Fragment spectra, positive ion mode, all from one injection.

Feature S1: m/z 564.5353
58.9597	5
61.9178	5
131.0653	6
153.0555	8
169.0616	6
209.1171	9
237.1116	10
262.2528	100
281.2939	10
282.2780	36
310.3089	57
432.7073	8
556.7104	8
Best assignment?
Tentatively the lipid Cer 36:2;O2 (C36H69NO3, [M+H]+). A better scan would help confirm this. Estimated probability 0.64. Observed at 623 s.

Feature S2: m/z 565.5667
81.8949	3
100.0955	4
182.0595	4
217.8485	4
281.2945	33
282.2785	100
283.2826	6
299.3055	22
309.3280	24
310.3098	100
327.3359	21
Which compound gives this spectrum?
Fragment formulas: 310.3098 C20H40NO+, 299.3055 C18H39N2O+, 282.2785 C18H36NO+, 281.2945 C18H37N2+. [M+H]+ of C36H72N2O2; probably N-[2-(hexadecanoylamino)ethyl]octadecanamide, CCCCCCCCCCCCCCCCCC(=O)NCCNC(=O)CCCCCCCCCCCCCCC or a near isomer. Likely class: Fatty Acyls. Estimated probability 0.73. Observed at 610 s.
Ranked candidates for C36H72N2O2 [M+H]+: N-[2-(hexadecanoylamino)ethyl]octadecanamide, CCCCCCCCCCCCCCCCCC(=O)NCCNC(=O)CCCCCCCCCCCCCCC 73% | not listed 27%

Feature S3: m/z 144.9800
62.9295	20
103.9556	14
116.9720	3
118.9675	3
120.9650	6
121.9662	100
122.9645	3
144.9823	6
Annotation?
Reads as inorganic or metal-containing ion. Estimated probability 0.80. Observed at 625 s.

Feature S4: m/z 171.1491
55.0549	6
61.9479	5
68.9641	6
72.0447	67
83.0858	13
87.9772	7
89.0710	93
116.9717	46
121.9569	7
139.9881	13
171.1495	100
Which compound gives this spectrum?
Assigned ions: 89.0710 C3H9N2O+, 83.0858 C6H11+, 72.0447 C3H6NO+. [M+H]+ of C9H18N2O; best candidate, uncertain: 3-Cyclohexyl-1,1-dimethylurea, CN(C)C(=O)NC1CCCCC1. Estimated probability 0.56. Observed at 641 s.
Ranked candidates for C9H18N2O [M+H]+: 3-Cyclohexyl-1,1-dimethylurea, CN(C)C(=O)NC1CCCCC1 56% | not listed 44%

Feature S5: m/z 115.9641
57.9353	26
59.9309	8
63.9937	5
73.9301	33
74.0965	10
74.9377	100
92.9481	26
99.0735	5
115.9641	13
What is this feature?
Reads as inorganic or metal-containing ion. Estimated probability 0.80. Observed at 611 s.

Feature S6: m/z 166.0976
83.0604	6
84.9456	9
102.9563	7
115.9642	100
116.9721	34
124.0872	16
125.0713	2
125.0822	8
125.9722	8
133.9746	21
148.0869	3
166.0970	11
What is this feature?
Neutral losses: C2H2O to 124.0872. Composition C8H12N3O+; not identified further. A better scan would help confirm this. Much of the strong signal is not assigned to this ion. Observed at 628 s.

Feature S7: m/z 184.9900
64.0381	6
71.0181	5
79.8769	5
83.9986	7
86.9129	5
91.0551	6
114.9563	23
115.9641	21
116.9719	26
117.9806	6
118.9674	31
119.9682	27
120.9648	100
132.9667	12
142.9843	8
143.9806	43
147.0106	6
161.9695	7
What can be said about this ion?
Reads as inorganic or metal-containing ion. Estimated probability 0.80. Observed at 626 s.

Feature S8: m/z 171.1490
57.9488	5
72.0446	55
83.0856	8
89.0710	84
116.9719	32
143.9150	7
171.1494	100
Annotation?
Fragment formulas: 89.0710 C3H9N2O+, 83.0856 C6H11+, 72.0446 C3H6NO+. [M+H]+ of C9H18N2O; best candidate, uncertain: 3-Cyclohexyl-1,1-dimethylurea, CN(C)C(=O)NC1CCCCC1. Estimated probability 0.57. Observed at 610 s.
Ranked candidates for C9H18N2O [M+H]+: 3-Cyclohexyl-1,1-dimethylurea, CN(C)C(=O)NC1CCCCC1 57% | not listed 43%

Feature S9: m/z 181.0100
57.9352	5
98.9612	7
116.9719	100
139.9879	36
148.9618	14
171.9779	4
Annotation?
Reads as inorganic or metal-containing ion. Estimated probability 0.80. Observed at 626 s.

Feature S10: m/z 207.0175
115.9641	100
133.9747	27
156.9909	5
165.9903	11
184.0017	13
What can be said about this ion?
Reads as inorganic or metal-containing ion. A better scan would help confirm this. Estimated probability 0.78. Observed at 640 s.

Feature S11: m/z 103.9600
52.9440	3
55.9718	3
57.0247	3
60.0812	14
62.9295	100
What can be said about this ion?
Reads as inorganic or metal-containing ion. A better scan would help confirm this. Estimated probability 0.78. Observed at 623 s.

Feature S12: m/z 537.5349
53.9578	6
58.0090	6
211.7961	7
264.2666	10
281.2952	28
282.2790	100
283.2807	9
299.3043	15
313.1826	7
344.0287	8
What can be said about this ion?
Tentatively N-[2-(hexadecanoylamino)ethyl]hexadecanamide, CCCCCCCCCCCCCCCC(=O)NCCNC(=O)CCCCCCCCCCCCCCC or a related isomer (C34H68N2O2, [M+H]+). Likely class: Fatty Acyls. A better scan would help confirm this. Estimated probability 0.53. Observed at 619 s.
Ranked candidates for C34H68N2O2 [M+H]+: N-[2-(hexadecanoylamino)ethyl]hexadecanamide, CCCCCCCCCCCCCCCC(=O)NCCNC(=O)CCCCCCCCCCCCCCC 53% | not listed 47%

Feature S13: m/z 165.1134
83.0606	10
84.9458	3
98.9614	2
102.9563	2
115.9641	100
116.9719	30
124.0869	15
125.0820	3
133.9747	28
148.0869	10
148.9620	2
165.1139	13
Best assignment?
Neutral losses: NH3 to 148.0869. Best ion formula, uncertain: C8H13N4+. A better scan would help confirm this. Much of the strong signal is not assigned to this ion. Observed at 626 s.

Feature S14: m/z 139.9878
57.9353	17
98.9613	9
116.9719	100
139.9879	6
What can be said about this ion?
Reads as inorganic or metal-containing ion. Estimated probability 0.80. Observed at 636 s.

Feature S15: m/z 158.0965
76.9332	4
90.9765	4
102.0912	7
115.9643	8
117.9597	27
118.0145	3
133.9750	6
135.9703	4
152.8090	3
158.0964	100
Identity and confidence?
Reads as inorganic or metal-containing ion. Estimated probability 0.80. Observed at 615 s.

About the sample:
Source: Mus musculus
Acquired on: Q Exactive
Preparation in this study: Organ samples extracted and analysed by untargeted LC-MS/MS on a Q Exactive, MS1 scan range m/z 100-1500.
Sample metadata: sex: female
Project: ABX 3D Mouse Plates 22-28
Tags: 3DMouse
